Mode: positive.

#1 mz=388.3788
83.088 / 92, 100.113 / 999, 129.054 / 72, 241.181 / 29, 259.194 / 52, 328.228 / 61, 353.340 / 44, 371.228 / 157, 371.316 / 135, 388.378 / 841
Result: Best ion formula, uncertain: C23H50NO3+. Elutes at 2.3 min.
Assigned peaks: 100.113 = C6H14N+ | 353.340 = C23H45O2+ (loss of H2O + NH3) | 388.378 = precursor

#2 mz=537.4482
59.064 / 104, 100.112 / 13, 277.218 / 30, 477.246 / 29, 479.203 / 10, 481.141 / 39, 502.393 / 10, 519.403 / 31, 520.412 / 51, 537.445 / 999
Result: Best ion formula, uncertain: C28H61N2O7+. This ion alone may not settle the call. Elutes at 2.4 min.

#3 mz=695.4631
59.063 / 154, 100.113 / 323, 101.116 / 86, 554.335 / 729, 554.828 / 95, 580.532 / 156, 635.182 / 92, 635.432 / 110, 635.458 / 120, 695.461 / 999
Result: By mass alone: 100.113 C6H14N+. Elutes at 2.4 min.

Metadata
Organism: Homo sapiens
Study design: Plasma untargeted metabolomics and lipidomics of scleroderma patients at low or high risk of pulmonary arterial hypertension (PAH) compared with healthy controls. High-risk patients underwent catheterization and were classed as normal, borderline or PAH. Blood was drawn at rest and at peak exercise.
Material: plasma
Method: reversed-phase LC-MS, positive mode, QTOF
Clinical group: healthy control
Treatment: rest
Project: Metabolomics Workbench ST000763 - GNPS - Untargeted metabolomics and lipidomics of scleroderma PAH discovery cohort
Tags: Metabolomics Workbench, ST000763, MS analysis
